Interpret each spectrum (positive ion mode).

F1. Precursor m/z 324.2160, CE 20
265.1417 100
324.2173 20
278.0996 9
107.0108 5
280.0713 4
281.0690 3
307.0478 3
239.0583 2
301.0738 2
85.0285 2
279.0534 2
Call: Best ion formula, uncertain: C18H30NO4+.

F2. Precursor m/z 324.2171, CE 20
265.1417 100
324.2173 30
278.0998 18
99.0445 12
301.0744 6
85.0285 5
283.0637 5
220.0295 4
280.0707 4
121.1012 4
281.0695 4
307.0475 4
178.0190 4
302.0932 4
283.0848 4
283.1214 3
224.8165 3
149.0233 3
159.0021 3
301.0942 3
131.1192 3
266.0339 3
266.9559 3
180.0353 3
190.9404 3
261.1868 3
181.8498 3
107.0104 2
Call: Best ion formula, uncertain: C18H30NO4+.

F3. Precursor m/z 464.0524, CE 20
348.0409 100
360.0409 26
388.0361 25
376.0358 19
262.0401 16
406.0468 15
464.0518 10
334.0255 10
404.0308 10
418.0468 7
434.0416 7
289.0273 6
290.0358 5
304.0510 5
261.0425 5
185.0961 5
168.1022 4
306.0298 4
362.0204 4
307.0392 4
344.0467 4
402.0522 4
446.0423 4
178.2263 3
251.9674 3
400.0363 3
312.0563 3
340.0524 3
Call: Formula candidates: C20H15N3NaO7S+ 0.25. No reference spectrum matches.

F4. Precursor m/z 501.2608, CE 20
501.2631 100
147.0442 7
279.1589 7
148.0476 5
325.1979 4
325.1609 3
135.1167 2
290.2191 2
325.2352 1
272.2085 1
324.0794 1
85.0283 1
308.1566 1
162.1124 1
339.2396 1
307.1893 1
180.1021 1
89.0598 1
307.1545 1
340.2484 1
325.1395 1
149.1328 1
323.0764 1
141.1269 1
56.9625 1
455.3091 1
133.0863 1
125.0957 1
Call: Small ions: 162.1124 C7H16NO3+, 149.1328 C11H17+, 135.1167 C10H15+, 133.0863 C6H13O3+, 89.0598 C4H9O2+, 85.0283 C4H5O2+. No confident formula. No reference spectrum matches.

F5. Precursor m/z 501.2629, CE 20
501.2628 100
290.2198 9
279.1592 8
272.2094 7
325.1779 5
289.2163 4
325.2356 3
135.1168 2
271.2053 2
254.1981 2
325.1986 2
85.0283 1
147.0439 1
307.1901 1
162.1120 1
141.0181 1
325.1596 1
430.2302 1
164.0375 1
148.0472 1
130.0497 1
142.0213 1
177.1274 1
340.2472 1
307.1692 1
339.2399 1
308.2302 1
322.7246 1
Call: Small ions: 135.1168 C10H15+, 130.0497 C5H8NO3+, 85.0283 C4H5O2+. No confident formula. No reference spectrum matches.

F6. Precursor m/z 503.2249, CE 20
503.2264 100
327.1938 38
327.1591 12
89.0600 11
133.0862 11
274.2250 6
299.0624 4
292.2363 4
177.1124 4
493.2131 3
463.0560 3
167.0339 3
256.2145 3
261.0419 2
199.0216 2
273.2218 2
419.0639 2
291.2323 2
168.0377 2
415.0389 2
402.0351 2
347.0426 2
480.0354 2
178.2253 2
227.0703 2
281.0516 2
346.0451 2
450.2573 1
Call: Likely formula C25H36O9 ([M+Na]+, ion C25H36NaO9+). A better scan would help confirm this. Estimated probability 0.87.
Peaks: 89.0600 C4H9O2+; 133.0862 C6H13O3+; 167.0339 C8H7O4+; 177.1124 C8H17O4+; 199.0216 C6H8NaO6+; 227.0703 C14H11O3+; 273.2218 C19H29O+; 291.2323 C19H31O2+; 327.1591 C20H23O4+; 327.1938 C19H28NaO3+; 503.2264 precursor

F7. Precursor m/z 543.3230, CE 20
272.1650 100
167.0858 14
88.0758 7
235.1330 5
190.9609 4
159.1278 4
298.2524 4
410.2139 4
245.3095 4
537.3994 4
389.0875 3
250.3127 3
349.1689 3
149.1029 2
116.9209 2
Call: Best ion formula, uncertain: C34H43N2O4+. Estimated probability 0.56.
Peaks: 88.0758 C4H10NO+; 167.0858 C13H11+; 235.1330 C14H19O3+; 272.1650 C17H22NO2+

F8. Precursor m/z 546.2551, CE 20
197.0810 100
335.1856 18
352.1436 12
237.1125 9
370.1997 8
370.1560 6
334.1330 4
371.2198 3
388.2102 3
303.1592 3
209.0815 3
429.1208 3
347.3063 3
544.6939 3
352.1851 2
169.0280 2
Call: Likely formula C25H36O12 ([M+NH4]+, ion C25H40NO12+). Estimated probability 0.87.
Peaks: 197.0810 C10H13O4+; 237.1125 C13H17O4+; 335.1856 C19H27O5+

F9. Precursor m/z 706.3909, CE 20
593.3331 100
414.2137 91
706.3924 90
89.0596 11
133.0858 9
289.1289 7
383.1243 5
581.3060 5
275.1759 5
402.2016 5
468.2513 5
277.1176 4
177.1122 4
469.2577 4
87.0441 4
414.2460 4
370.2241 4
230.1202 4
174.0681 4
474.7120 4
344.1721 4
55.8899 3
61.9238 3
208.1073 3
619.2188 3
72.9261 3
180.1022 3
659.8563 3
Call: Small ions: 133.0858 C6H13O3+, 89.0596 C4H9O2+. No confident formula. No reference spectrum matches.

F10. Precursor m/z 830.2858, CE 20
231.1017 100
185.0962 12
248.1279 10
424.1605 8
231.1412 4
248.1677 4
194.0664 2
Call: Likely formula C20H22O9 ([2M+NH4]+, ion C40H48NO18+). Another ion of the same compound would help confirm this. Estimated probability 0.78.
Peaks: 185.0962 C13H13O+; 231.1017 C14H15O3+; 248.1279 C14H18NO3+; 424.1605 C20H26NO9+

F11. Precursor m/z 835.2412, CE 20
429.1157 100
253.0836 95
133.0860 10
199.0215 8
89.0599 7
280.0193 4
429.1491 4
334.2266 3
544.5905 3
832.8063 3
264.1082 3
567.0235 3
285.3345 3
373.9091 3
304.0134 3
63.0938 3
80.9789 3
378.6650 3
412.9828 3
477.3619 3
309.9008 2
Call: Best ion formula, uncertain: C40H44NaO18+. Estimated probability 0.79.
Peaks: 89.0599 C4H9O2+; 133.0860 C6H13O3+; 199.0215 C6H8NaO6+; 253.0836 C14H14NaO3+; 429.1157 C20H22NaO9+

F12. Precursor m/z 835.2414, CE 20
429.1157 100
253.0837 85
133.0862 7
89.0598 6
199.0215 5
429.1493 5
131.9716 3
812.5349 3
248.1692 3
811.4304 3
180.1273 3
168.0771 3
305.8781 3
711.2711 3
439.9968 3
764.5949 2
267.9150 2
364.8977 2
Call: Best ion formula, uncertain: C40H44NaO18+. Estimated probability 0.79.
Peaks: 89.0598 C4H9O2+; 133.0862 C6H13O3+; 199.0215 C6H8NaO6+; 253.0837 C14H14NaO3+; 429.1157 C20H22NaO9+; 429.1493 C30H21O3+

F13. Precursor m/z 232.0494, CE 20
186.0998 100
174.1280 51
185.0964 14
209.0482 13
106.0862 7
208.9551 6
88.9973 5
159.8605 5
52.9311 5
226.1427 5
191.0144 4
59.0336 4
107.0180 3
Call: Small ions: 106.0862 C4H12NO2+. No confident formula. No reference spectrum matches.

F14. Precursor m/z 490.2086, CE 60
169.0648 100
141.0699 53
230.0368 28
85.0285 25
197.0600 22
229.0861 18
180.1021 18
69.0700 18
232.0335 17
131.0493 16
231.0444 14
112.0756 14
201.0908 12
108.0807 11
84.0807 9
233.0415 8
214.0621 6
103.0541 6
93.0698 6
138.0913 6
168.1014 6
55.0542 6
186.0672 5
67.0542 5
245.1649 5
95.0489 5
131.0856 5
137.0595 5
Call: Likely formula C25H31NO9 ([M+H]+, ion C25H32NO9+). A better scan would help confirm this. Estimated probability 0.83.
Peaks: 55.0542 C4H7+; 67.0542 C5H7+; 69.0700 C5H9+; 84.0807 C5H10N+; 85.0285 C4H5O2+; 93.0698 C7H9+; 95.0489 C6H7O+; 103.0541 C8H7+; 108.0807 C7H10N+; 112.0756 C6H10NO+; 131.0493 C9H7O+; 131.0856 C10H11+; 137.0595 C8H9O2+; 138.0913 C8H12NO+; 141.0699 C11H9+; 168.1014 C9H14NO2+; 169.0648 C12H9O+; 180.1021 C10H14NO2+; 197.0600 C13H9O2+; 201.0908 C13H13O2+; 229.0861 C14H13O3+
Possible structures for C25H31NO9 [M+H]+ (probability): COc1cc(C=CC=CC=CC(=O)N2CCCCC2)ccc1OC1OC(C(=O)O)C(O)C(O)C1O (in silico): 12%; other: 88%

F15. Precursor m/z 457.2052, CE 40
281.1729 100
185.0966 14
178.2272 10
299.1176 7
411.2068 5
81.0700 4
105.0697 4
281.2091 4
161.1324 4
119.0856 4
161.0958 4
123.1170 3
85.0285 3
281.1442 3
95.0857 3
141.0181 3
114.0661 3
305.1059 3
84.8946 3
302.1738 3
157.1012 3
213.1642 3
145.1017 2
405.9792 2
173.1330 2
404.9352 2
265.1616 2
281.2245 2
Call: Likely formula C20H34O10 ([M+Na]+, ion C20H34NaO10+). A better scan would help confirm this. Estimated probability 0.91.
Peaks: 81.0700 C6H9+; 105.0697 C8H9+; 185.0966 C13H13O+; 281.1729 C14H26NaO4+; 281.2091 C15H30NaO3+

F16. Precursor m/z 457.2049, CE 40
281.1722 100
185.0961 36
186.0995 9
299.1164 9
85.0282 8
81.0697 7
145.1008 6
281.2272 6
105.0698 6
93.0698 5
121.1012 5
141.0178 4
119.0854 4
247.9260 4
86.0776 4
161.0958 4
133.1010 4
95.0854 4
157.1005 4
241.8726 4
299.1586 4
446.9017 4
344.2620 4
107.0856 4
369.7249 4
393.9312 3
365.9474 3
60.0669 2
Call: Likely formula C20H34O10 ([M+Na]+, ion C20H34NaO10+). A better scan would help confirm this. Estimated probability 0.91.
Peaks: 81.0697 C6H9+; 85.0282 C4H5O2+; 93.0698 C7H9+; 105.0698 C8H9+; 119.0854 C9H11+; 121.1012 C9H13+; 141.0178 C6H5O4+; 145.1008 C11H13+; 185.0961 C13H13O+; 281.1722 C14H26NaO4+

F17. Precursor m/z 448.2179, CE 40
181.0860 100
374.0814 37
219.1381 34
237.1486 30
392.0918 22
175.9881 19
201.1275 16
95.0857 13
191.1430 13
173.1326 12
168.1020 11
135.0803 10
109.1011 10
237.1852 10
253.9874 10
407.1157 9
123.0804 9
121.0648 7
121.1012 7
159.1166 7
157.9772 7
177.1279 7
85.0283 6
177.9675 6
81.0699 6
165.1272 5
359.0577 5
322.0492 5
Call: Best ion formula, uncertain: C20H34NO10+. Estimated probability 0.54.
Peaks: 81.0699 C6H9+; 85.0283 C4H5O2+; 95.0857 C7H11+; 109.1011 C8H13+; 121.0648 C8H9O+; 121.1012 C9H13+; 123.0804 C8H11O+; 135.0803 C9H11O+; 159.1166 C12H15+; 165.1272 C11H17O+; 168.1020 C9H14NO2+; 173.1326 C13H17+; 177.1279 C12H17O+; 181.0860 C10H13O3+; 191.1430 C13H19O+; 201.1275 C14H17O+; 219.1381 C14H19O2+; 237.1486 C14H21O3+; 237.1852 C15H25O2+

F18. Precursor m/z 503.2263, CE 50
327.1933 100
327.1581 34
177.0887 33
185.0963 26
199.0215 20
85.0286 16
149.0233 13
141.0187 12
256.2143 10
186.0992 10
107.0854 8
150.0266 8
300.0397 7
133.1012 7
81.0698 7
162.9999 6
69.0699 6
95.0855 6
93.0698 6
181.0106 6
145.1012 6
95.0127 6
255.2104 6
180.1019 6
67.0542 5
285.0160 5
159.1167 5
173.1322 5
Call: Likely formula C25H36O9 ([M+Na]+, ion C25H36NaO9+). Estimated probability 0.85.
Peaks: 67.0542 C5H7+; 69.0699 C5H9+; 81.0698 C6H9+; 85.0286 C4H5O2+; 93.0698 C7H9+; 95.0127 C5H3O2+; 95.0855 C7H11+; 107.0854 C8H11+; 133.1012 C10H13+; 141.0187 C6H5O4+; 145.1012 C11H13+; 149.0233 C8H5O3+; 159.1167 C12H15+; 162.9999 C6H4NaO4+; 173.1322 C13H17+; 177.0887 C9H14NaO2+; 181.0106 C6H6NaO5+; 185.0963 C13H13O+; 199.0215 C6H8NaO6+; 255.2104 C19H27+; 327.1581 C18H24NaO4+; 327.1933 C19H28NaO3+

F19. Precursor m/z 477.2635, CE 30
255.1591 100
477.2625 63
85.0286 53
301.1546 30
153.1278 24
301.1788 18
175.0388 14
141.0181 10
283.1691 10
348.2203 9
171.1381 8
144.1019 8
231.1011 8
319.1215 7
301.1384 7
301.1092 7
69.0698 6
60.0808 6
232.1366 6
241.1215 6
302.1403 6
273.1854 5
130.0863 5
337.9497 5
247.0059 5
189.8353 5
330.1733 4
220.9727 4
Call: Small ions: 171.1381 C10H19O2+, 153.1278 C10H17O+, 144.1019 C7H14NO2+, 130.0863 C6H12NO2+, 85.0286 C4H5O2+, 69.0698 C5H9+, 60.0808 C3H10N+. No confident formula. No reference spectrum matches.

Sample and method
Organism listed for the study: Homo sapiens
Project: Recurrent unidentified spectra of human urine (consensus spectra)
